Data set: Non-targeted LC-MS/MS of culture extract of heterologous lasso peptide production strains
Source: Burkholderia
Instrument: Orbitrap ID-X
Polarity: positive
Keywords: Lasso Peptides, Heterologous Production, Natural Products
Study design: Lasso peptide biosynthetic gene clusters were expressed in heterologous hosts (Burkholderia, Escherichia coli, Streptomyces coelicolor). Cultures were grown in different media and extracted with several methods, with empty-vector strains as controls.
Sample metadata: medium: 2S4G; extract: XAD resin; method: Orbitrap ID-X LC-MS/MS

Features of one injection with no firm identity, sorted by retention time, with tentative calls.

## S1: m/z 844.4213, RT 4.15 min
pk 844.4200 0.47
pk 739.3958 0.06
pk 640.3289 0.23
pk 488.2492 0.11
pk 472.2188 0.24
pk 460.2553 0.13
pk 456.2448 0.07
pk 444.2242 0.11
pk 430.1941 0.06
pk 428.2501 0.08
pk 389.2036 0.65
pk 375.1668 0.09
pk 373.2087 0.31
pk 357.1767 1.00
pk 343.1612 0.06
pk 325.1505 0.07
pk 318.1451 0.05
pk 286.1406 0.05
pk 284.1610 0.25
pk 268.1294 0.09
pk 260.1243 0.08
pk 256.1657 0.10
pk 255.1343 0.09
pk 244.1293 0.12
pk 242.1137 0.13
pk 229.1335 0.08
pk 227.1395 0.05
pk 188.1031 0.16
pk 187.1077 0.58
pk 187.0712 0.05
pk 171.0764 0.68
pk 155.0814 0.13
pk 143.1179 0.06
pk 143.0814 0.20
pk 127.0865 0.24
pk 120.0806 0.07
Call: Low-mass fragments fit 171.0764 C7H11N2O3+, 143.1179 C7H15N2O+, 143.0814 C6H11N2O2+, 120.0806 C8H10N+. Formula: undetermined. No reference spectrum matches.

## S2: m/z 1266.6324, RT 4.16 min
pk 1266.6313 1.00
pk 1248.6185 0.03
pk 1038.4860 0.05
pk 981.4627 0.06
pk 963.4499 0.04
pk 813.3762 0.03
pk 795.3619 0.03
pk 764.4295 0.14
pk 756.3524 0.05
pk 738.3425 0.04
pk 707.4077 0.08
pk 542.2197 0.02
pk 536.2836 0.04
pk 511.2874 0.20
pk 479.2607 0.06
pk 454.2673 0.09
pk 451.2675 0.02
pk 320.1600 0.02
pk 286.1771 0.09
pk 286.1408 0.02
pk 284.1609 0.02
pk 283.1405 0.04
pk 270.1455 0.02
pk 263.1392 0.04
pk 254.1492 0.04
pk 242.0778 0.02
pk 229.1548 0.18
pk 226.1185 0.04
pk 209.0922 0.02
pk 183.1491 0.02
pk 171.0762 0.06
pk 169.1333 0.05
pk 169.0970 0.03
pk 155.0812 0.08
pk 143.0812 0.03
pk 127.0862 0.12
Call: Losses from the precursor: H2O to 1248.6185. Low-mass fragments fit 171.0762 C7H11N2O3+, 143.0812 C6H11N2O2+. Formula: undetermined. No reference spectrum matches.

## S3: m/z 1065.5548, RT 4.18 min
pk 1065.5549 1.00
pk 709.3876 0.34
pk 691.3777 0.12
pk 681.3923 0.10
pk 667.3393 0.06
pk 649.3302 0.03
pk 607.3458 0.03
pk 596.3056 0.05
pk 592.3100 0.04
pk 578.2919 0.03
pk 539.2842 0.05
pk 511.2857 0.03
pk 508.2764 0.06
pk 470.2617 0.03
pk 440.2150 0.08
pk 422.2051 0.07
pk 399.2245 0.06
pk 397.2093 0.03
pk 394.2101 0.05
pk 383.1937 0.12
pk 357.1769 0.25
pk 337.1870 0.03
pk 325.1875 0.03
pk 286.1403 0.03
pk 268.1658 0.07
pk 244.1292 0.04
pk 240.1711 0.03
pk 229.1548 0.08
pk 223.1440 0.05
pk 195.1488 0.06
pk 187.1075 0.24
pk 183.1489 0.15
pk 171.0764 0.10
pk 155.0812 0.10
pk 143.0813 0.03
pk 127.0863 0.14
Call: Low-mass fragments fit 171.0764 C7H11N2O3+, 143.0813 C6H11N2O2+. Formula: undetermined. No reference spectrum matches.

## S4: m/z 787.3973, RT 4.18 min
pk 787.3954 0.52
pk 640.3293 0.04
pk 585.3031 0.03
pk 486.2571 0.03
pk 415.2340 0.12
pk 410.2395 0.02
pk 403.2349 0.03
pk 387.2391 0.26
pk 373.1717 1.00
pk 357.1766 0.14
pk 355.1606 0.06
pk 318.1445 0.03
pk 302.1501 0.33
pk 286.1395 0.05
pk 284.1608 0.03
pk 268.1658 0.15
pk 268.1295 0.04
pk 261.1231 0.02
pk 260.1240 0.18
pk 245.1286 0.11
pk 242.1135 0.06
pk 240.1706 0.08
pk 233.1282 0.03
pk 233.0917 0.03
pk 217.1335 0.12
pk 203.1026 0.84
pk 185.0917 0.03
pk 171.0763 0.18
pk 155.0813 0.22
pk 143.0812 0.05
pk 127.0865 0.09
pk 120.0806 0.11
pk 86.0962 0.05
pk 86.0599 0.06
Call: Tentative composition C37H55N8O11+.
Peaks:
787.3954 C37H55N8O11+ (precursor)
640.3293 C28H46N7O10+
302.1501 C16H20N3O3+
286.1395 C12H20N3O5+
268.1658 C13H22N3O3+
260.1240 C10H18N3O5+
245.1286 C14H17N2O2+
242.1135 C10H16N3O4+
240.1706 C12H22N3O2+
217.1335 C13H17N2O+
203.1026 C8H15N2O4+
171.0763 C7H11N2O3+
143.0812 C6H11N2O2+
120.0806 C8H10N+
86.0962 C5H12N+
86.0599 C4H8NO+

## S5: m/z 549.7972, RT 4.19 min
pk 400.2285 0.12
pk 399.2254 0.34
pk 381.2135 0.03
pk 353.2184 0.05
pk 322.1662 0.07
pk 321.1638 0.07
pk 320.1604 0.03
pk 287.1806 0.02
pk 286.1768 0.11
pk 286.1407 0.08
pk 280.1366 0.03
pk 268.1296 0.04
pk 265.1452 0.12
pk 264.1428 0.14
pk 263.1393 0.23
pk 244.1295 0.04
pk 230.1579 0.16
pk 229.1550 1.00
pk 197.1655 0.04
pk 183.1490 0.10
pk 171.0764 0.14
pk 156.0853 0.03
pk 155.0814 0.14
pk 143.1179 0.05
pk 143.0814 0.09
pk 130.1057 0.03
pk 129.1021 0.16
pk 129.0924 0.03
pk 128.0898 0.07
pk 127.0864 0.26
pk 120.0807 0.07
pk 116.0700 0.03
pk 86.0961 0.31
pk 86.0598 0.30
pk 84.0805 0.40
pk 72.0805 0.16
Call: Low-mass fragments fit 171.0764 C7H11N2O3+, 143.0814 C6H11N2O2+, 129.1021 C6H13N2O+, 120.0807 C8H10N+, 86.0961 C5H12N+, 86.0598 C4H8NO+, 84.0805 C5H10N+, 72.0805 C4H10N+. Formula: undetermined. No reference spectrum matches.

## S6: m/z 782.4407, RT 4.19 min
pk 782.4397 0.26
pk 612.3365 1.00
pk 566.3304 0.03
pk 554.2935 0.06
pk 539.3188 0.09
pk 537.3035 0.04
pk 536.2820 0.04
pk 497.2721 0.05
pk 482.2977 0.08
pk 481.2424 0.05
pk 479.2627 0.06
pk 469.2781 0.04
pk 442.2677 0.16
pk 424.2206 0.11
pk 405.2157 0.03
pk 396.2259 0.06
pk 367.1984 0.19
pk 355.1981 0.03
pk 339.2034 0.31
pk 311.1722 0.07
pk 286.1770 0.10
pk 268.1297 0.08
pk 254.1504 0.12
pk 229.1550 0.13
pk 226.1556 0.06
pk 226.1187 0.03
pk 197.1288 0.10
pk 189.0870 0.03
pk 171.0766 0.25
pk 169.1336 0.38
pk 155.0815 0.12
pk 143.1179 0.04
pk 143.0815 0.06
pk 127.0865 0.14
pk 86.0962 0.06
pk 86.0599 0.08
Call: Low-mass fragments fit 171.0766 C7H11N2O3+, 169.1336 C9H17N2O+, 143.0815 C6H11N2O2+, 86.0962 C5H12N+, 86.0599 C4H8NO+. Formula: undetermined. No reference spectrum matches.

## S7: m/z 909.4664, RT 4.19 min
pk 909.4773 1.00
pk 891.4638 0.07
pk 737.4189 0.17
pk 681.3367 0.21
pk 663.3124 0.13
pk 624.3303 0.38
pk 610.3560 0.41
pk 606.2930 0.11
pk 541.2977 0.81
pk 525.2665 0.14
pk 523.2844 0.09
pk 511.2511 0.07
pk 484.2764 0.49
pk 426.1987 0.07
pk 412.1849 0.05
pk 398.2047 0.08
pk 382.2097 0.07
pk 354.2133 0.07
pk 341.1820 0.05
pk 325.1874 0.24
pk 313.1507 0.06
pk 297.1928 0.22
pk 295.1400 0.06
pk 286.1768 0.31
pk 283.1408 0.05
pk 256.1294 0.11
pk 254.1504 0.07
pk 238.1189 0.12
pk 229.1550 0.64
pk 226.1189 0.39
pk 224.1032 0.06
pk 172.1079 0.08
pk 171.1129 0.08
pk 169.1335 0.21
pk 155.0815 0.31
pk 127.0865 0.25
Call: Low-mass fragments fit 172.1079 C7H14N3O2+, 171.1129 C8H15N2O2+, 169.1335 C9H17N2O+. Formula: undetermined. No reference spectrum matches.

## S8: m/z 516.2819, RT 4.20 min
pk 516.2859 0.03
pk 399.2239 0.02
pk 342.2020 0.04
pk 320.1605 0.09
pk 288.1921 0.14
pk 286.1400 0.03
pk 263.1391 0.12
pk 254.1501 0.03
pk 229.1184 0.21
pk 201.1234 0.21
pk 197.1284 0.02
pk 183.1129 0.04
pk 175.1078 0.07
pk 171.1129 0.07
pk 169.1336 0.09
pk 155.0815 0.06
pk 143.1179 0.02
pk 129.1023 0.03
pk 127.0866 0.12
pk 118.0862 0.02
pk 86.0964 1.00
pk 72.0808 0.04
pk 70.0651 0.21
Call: Tentative composition C26H38N5O6+.
Peaks:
516.2859 C26H38N5O6+ (precursor)
320.1605 C16H22N3O4+
288.1921 C13H26N3O4+
263.1391 C14H19N2O3+
229.1184 C10H17N2O4+
201.1234 C9H17N2O3+
183.1129 C9H15N2O2+
175.1078 C7H15N2O3+
171.1129 C8H15N2O2+
169.1336 C9H17N2O+
86.0964 C5H12N+
72.0808 C4H10N+
70.0651 C4H8N+

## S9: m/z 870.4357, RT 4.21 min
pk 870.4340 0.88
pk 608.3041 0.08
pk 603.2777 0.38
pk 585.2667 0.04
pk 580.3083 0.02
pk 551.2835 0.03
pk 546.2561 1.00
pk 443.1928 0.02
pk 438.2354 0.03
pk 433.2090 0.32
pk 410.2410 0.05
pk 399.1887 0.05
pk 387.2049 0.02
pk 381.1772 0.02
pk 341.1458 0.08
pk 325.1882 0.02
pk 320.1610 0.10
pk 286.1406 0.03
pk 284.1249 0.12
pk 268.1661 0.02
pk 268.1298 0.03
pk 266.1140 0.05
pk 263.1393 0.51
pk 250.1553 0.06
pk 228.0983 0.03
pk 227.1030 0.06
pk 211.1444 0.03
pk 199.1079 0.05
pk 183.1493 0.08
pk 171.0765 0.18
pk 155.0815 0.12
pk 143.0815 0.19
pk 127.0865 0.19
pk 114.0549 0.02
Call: Low-mass fragments fit 171.0765 C7H11N2O3+, 143.0815 C6H11N2O2+. Formula: undetermined. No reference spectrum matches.

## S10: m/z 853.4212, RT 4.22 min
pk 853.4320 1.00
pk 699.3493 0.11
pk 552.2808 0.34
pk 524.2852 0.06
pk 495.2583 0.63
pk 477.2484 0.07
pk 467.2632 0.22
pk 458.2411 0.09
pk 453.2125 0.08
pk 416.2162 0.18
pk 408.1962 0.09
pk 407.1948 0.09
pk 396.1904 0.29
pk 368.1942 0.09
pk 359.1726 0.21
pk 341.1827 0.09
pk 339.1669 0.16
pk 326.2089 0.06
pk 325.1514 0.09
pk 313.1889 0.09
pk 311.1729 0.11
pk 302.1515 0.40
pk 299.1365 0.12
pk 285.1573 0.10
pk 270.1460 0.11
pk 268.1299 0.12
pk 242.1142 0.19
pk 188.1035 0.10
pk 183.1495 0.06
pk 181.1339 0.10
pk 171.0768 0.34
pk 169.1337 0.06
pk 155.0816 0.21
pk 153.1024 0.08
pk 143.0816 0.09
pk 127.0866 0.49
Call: Tentative composition C40H57N10O11+. Another ion of the same compound would help confirm this.
Peaks:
416.2162 C18H26N9O3+
313.1889 C15H21N8+
302.1515 C18H22O4+•
299.1365 C13H15N8O+
285.1573 C13H17N8+
188.1035 C7H14N3O3+
183.1495 C10H19N2O+
181.1339 C10H17N2O+
171.0768 C7H11N2O3+
169.1337 C9H17N2O+
153.1024 C8H13N2O+
143.0816 C6H11N2O2+

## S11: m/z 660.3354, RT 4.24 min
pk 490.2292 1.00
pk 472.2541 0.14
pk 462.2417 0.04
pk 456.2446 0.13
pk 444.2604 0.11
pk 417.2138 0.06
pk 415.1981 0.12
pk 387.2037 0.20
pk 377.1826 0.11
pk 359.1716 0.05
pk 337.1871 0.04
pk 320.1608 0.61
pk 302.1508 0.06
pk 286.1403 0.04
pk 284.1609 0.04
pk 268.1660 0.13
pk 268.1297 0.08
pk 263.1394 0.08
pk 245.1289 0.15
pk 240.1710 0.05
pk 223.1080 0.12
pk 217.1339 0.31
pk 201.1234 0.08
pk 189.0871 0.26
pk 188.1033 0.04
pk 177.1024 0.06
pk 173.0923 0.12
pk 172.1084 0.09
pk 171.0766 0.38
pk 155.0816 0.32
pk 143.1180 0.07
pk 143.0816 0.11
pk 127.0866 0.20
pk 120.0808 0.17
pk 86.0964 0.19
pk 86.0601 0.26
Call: C31H46N7O9+; most likely C31H45N7O9 as [M+H]+. No structure assigned.
Peaks:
490.2292 C23H32N5O7+
456.2446 C20H34N5O7+
387.2037 C20H27N4O4+
377.1826 C18H25N4O5+
302.1508 C16H20N3O3+
268.1660 C13H22N3O3+
263.1394 C14H19N2O3+
245.1289 C14H17N2O2+
240.1710 C12H22N3O2+
223.1080 C11H15N2O3+
217.1339 C13H17N2O+
201.1234 C9H17N2O3+
189.0871 C7H13N2O4+
188.1033 C7H14N3O3+
177.1024 C10H13N2O+
173.0923 C7H13N2O3+
172.1084 C7H14N3O2+
171.0766 C7H11N2O3+
143.1180 C7H15N2O+
143.0816 C6H11N2O2+
120.0808 C8H10N+
86.0964 C5H12N+
86.0601 C4H8NO+

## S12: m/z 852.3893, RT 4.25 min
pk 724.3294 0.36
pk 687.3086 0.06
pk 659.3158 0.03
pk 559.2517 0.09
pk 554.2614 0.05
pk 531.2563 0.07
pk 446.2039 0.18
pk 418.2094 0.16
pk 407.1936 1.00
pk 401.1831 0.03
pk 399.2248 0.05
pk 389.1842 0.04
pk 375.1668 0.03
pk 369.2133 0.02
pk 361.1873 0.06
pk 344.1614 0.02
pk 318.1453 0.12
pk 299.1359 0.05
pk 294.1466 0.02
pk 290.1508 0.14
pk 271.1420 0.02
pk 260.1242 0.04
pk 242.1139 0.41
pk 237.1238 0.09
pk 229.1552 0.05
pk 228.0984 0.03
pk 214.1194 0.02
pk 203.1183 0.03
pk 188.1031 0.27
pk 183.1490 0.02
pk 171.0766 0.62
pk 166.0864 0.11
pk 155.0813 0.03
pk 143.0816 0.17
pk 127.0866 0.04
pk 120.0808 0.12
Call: Tentative composition C40H54N9O12+.
Peaks:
687.3086 C31H43N8O10+
290.1508 C15H20N3O3+
242.1139 C10H16N3O4+
237.1238 C12H17N2O3+
229.1552 C11H21N2O3+
188.1031 C7H14N3O3+
171.0766 C7H11N2O3+
166.0864 C9H12NO2+
143.0816 C6H11N2O2+
120.0808 C8H10N+
Ranked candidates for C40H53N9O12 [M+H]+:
NC(=O)CCC(NC(=O)CNC(=O)C(Cc1ccc(O)cc1)NC(=O)C1CCCN1)C(=O)NC(CO)C(=O)NCC(=O)NC(Cc1ccccc1)C(=O)N1CCCC1C(=O)O: 0.14
something else: 0.86

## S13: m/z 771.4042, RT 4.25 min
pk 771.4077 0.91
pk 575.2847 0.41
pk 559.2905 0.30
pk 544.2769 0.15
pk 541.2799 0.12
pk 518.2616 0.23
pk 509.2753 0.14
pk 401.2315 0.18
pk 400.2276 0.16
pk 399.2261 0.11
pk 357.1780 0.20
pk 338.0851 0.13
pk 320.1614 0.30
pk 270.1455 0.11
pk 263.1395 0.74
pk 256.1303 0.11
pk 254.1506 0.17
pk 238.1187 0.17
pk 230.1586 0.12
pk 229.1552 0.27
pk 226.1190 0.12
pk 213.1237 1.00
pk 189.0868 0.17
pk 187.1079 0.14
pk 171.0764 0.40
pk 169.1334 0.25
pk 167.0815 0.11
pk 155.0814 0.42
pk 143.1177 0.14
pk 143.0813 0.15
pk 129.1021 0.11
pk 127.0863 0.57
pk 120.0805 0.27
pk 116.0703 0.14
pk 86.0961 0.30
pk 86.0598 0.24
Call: Low-mass fragments fit 171.0764 C7H11N2O3+, 167.0815 C8H11N2O2+, 143.1177 C7H15N2O+, 143.0813 C6H11N2O2+, 129.1021 C6H13N2O+, 120.0805 C8H10N+, 116.0703 C5H10NO2+, 86.0961 C5H12N+, 86.0598 C4H8NO+. Formula: undetermined. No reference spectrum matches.

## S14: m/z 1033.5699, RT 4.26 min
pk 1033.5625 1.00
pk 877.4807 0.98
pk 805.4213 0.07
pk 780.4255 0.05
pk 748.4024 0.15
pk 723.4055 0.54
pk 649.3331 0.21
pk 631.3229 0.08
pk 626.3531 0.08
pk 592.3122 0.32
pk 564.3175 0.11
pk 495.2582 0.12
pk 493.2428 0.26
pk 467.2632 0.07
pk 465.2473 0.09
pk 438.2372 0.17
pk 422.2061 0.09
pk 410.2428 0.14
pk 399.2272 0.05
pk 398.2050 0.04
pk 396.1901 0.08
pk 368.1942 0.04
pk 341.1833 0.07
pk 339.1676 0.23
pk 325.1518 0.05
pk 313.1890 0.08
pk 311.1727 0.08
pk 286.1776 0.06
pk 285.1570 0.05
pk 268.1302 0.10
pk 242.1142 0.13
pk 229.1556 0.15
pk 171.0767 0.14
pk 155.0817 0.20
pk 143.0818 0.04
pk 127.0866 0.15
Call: Low-mass fragments fit 171.0767 C7H11N2O3+. Formula: undetermined. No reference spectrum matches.

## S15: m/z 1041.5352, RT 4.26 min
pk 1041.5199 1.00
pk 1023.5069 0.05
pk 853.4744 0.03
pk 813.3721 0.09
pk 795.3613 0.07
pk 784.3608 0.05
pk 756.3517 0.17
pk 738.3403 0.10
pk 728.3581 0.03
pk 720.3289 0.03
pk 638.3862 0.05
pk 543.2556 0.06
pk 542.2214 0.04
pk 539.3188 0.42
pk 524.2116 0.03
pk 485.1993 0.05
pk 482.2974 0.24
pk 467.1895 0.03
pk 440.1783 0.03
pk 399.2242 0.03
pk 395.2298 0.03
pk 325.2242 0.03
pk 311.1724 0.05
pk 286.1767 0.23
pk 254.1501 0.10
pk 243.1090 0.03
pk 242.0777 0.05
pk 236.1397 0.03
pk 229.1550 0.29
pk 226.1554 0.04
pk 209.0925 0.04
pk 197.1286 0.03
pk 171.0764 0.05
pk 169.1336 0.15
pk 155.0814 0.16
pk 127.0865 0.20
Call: Low-mass fragments fit 171.0764 C7H11N2O3+, 169.1336 C9H17N2O+. Formula: undetermined. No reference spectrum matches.
